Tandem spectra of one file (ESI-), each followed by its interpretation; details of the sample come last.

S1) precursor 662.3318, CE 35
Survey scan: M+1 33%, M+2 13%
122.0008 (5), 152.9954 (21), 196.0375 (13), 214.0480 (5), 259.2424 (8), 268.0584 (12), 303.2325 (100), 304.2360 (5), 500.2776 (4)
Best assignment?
C31H53NO12P-; most likely C31H54NO12P as [M-H]-. No structure assigned. Confidence 0.74. Retention time: 13.9 min.
Annotated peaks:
- 122.0008: C2H5NO3P-
- 152.9954: C3H6O5P-
- 196.0375: C5H11NO5P-
- 214.0480: C5H13NO6P-
- 259.2424: C19H31-
- 268.0584: C8H15NO7P-
- 303.2325: C20H31O2-
- 500.2776: C25H43NO7P-
Structure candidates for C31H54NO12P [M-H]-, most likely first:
- CCCCCC=CCC=CCC=CCC=CCCCC(=O)OCC(O)COP(=O)(O)OCCNCC1(O)OCC(O)C(O)C1O (in silico) 0.07
- CCCCCC=CCC=CCC=CCC=CCCCC(=O)OC(CO)COP(=O)(O)OCCNCC1(O)OCC(O)C(O)C1O (in silico) 0.06
- something else 0.87

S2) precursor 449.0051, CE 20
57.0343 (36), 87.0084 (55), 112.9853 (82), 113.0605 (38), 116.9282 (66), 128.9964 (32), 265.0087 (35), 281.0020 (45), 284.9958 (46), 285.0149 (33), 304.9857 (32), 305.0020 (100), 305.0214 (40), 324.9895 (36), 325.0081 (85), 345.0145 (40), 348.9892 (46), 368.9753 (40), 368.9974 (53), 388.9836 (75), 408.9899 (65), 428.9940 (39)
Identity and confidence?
Mass differences fit C2H4O2 to 388.9836. The spectrum may be mixed. Retention time: 14.0 min.

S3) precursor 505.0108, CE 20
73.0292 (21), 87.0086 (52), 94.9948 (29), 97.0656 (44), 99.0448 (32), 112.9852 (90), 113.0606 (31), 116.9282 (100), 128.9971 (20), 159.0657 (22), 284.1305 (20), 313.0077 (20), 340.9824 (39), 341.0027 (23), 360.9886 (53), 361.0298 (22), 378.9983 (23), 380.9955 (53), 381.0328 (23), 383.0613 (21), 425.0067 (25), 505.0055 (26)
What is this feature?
Not annotated. The spectrum may be mixed. Retention time: 14.0 min.

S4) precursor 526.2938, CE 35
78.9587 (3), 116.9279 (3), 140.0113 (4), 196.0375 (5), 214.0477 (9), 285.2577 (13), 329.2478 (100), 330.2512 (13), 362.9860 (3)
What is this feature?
C27H45NO7P-; most likely C27H46NO7P as [M-H]-. No structure assigned. Confidence 0.98. The spectrum may be mixed. Retention time: 14.2 min.
Annotated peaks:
- 196.0375: C5H11NO5P-
- 214.0477: C5H13NO6P-
- 285.2577: C21H33-
- 329.2478: C22H33O2-

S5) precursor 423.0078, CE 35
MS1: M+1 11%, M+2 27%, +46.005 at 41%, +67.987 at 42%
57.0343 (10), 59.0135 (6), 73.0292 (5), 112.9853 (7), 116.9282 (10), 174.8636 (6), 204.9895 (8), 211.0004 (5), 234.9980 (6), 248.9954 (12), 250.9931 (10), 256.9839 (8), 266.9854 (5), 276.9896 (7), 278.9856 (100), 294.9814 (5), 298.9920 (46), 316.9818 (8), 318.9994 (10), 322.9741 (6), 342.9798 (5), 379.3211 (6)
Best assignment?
Not annotated. Retention time: 14.6 min.

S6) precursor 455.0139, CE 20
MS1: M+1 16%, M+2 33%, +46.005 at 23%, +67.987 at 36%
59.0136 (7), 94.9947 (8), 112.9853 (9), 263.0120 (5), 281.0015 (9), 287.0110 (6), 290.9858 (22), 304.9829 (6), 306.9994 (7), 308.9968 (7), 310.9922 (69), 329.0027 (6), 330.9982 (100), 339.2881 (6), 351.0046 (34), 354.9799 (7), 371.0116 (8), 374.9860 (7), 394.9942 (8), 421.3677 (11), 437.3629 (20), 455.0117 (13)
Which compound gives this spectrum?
Unassigned. Retention time: 15.8 min.

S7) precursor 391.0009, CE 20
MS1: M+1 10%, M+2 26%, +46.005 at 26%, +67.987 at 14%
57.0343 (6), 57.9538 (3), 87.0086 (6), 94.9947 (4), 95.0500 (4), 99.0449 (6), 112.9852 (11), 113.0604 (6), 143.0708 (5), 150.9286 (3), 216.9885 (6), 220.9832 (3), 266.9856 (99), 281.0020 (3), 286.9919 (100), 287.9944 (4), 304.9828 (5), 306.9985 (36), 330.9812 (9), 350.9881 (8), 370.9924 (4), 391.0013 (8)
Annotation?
Unknown. Retention time: 16.0 min.

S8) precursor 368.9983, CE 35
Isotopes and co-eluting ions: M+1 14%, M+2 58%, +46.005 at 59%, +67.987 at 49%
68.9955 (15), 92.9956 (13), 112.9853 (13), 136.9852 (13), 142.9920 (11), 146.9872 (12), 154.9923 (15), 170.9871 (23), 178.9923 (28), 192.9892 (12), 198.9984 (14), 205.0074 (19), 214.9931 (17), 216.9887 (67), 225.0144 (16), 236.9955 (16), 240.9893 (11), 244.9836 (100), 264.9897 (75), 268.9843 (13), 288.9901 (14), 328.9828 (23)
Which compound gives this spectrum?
Unassigned. Retention time: 16.6 min.

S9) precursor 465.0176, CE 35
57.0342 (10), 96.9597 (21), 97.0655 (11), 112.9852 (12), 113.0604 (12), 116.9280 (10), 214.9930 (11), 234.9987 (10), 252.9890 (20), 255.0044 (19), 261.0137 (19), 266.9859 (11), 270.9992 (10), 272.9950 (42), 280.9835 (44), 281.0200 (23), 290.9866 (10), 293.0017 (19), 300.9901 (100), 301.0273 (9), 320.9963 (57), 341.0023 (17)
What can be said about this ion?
No confident match or formula. The spectrum may be mixed. Retention time: 16.8 min.

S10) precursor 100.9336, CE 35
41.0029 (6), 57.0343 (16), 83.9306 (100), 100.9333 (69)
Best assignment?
Unassigned. Retention time: 17.0 min.

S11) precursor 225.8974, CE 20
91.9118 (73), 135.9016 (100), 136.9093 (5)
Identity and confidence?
Reads as inorganic or metal-containing ion. Confidence 0.80. Retention time: 17.5 min.

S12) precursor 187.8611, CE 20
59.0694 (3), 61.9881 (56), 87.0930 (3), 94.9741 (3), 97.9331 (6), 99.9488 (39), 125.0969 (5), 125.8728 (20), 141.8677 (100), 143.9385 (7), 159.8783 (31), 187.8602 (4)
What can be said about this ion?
Reads as inorganic or metal-containing ion. Confidence 0.80. Retention time: 17.9 min.

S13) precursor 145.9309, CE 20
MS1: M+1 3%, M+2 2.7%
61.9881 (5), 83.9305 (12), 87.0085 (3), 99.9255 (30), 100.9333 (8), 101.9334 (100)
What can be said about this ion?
Reads as inorganic or metal-containing ion. Confidence 0.80. Retention time: 17.9 min.

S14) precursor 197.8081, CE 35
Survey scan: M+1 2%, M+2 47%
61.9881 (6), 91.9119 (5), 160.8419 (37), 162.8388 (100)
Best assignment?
Reads as inorganic or metal-containing ion. Confidence 0.80. Retention time: 18.0 min.

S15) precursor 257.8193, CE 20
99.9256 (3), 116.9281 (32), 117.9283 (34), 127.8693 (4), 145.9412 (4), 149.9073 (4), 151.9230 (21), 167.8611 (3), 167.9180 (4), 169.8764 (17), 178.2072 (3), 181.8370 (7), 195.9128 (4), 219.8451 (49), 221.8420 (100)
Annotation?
Reads as inorganic or metal-containing ion. Confidence 0.80. Retention time: 18.0 min.

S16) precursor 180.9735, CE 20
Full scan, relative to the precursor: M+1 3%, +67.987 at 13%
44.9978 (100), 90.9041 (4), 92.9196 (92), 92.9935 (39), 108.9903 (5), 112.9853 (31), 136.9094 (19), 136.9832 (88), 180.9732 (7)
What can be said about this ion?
Reads as inorganic or metal-containing ion. Confidence 0.80. Retention time: 18.8 min.

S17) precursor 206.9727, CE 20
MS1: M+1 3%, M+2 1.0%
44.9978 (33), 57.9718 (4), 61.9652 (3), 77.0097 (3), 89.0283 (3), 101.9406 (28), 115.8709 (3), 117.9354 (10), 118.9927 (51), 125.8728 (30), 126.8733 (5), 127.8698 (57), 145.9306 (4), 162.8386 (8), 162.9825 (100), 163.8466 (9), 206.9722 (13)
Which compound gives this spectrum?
Reads as inorganic or metal-containing ion. Confidence 0.80. Retention time: 19.0 min.

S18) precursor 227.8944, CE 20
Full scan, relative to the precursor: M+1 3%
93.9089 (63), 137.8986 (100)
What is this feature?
Reads as inorganic or metal-containing ion. Confidence 0.65. Retention time: 19.2 min.

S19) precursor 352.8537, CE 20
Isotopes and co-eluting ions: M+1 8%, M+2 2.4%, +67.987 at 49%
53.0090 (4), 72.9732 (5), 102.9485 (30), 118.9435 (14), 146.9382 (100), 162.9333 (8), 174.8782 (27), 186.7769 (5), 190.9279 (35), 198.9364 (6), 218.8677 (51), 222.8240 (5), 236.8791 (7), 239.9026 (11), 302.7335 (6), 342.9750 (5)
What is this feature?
Reads as inorganic or metal-containing ion. Confidence 0.80. Retention time: 19.9 min.

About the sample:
Species: Homo sapiens
Instrument: Thermo Orbitrap Fusion Lumos Tribrid
Preparation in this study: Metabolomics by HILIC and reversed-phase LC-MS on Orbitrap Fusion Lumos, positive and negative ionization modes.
Method: reversed-phase negative mode
Health: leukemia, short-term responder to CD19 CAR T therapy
Material: CAR-T cells
Treatment: rapamycin (mTOR inhibitor)
This injection: outcome: Short term responders
Dataset: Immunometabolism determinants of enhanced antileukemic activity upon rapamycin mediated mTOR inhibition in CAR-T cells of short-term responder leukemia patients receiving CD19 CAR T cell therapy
